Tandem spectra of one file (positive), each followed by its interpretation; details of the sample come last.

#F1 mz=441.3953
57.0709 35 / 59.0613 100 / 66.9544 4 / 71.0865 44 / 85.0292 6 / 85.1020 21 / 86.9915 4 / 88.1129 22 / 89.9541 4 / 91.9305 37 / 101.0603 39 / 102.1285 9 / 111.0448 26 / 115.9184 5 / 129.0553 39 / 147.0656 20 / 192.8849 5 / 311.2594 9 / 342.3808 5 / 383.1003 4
Ion C27H53O4+, likely [M+H]+ of C27H52O4; structure open. Class: Fatty Acyls. Retention 2.6 min.
Candidates for C27H52O4 [M+H]+, with the chance of each: CCCCCCCCCCCCCOC(=O)CCCCC(=O)OCCCCCCCC (in silico): 0.14; other: 0.86
Peak assignments: m/z 311.2594 C19H35O3+; m/z 147.0656 C6H11O4+; m/z 129.0553 C6H9O3+; m/z 111.0448 C6H7O2+; m/z 101.0603 C5H9O2+; m/z 85.1020 C6H13+; m/z 85.0292 C4H5O2+; m/z 71.0865 C5H11+; m/z 57.0709 C4H9+

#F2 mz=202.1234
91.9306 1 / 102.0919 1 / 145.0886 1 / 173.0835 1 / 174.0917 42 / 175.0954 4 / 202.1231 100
Tentatively 6-ethoxy-2,4-dimethylquinoline, CCOc1ccc2nc(C)cc(C)c2c1 (C13H15NO, [M+H]+). Retention 2.5 min.
Candidates for C13H15NO [M+H]+, with the chance of each: 6-ethoxy-2,4-dimethylquinoline, CCOc1ccc2nc(C)cc(C)c2c1: 0.67; other: 0.33
Peak assignments: m/z 202.1231 C13H16NO+ (precursor); m/z 174.0917 C11H12NO+ (C2H4 lost)

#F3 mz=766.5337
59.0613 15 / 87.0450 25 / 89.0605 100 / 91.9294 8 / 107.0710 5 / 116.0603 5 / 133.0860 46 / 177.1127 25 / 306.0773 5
Best ion formula, uncertain: C39H76NO13+. The call may need more than this one scan. Retention 2.6 min.
Candidates for C39H72O13 [M+NH4]+, with the chance of each: CCCCCCCCCc1ccc(OCCOCCOCCOCCOCCOCCOCCOCCOCCOCCOCCOCCO)cc1: 0.25; other: 0.75
Peak assignments: m/z 177.1127 C8H17O4+; m/z 133.0860 C6H13O3+; m/z 107.0710 C4H11O3+; m/z 89.0605 C4H9O2+; m/z 87.0450 C4H7O2+

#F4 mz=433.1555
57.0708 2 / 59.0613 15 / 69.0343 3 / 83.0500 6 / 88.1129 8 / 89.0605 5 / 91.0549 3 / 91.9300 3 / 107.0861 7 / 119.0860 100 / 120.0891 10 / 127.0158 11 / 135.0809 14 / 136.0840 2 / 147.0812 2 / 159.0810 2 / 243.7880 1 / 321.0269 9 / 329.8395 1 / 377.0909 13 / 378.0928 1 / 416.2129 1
Fragments with one fitting formula: 119.0860 C9H11+, 107.0861 C8H11+, 89.0605 C4H9O2+, 88.1129 C5H14N+, 83.0500 C5H7O+, 59.0613 C2H7N2+. No formula scored well. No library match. Retention 2.5 min.

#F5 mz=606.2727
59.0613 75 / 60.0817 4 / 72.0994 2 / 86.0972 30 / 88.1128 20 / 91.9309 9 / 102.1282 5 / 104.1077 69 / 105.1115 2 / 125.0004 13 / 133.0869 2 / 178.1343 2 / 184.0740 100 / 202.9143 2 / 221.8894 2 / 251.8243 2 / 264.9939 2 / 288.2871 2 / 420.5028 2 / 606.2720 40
Fragments with one fitting formula: 104.1077 C5H14NO+, 102.1282 C6H16N+, 88.1128 C5H14N+, 86.0972 C5H12N+, 59.0613 C2H7N2+. Commonly read as 104.1077 (choline), though other structures fit. No formula scored well. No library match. Retention 2.4 min.

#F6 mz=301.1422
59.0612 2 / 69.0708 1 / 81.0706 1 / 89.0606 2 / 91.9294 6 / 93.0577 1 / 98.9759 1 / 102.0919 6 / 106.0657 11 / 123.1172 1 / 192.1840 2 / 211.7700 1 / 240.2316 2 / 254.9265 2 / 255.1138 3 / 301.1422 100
Fragments with one fitting formula: 123.1172 C9H15+, 106.0657 C7H8N+, 89.0606 C4H9O2+, 81.0706 C6H9+, 69.0708 C5H9+, 59.0612 C2H7N2+. Commonly read as 89.0606 (polyethylene glycol unit), though other structures fit. No formula scored well. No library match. Retention 2.5 min.

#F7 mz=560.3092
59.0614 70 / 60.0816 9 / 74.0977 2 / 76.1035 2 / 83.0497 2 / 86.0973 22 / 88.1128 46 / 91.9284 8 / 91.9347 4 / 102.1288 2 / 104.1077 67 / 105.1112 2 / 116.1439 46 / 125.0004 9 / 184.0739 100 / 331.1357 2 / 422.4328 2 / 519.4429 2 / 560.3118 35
Fragments with one fitting formula: 116.1439 C7H18N+, 104.1077 C5H14NO+, 88.1128 C5H14N+, 86.0973 C5H12N+, 60.0816 C3H10N+, 59.0614 C2H7N2+. Commonly read as 104.1077 (choline), though other structures fit. No formula scored well. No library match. Retention 2.4 min.

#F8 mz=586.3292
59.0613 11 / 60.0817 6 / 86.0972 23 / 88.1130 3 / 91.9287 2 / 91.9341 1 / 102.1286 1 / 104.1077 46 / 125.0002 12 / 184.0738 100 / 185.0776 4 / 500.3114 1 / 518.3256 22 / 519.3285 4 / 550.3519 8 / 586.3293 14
Fragments with one fitting formula: 104.1077 C5H14NO+, 86.0972 C5H12N+, 60.0817 C3H10N+, 59.0613 C2H7N2+. Commonly read as 104.1077 (choline), though other structures fit. Formula candidates: C25H53N3O8PS+ 0.11. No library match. Retention 2.5 min.

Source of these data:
Organism: Homo sapiens
Mass spectrometer: Q-Exactive
Preparation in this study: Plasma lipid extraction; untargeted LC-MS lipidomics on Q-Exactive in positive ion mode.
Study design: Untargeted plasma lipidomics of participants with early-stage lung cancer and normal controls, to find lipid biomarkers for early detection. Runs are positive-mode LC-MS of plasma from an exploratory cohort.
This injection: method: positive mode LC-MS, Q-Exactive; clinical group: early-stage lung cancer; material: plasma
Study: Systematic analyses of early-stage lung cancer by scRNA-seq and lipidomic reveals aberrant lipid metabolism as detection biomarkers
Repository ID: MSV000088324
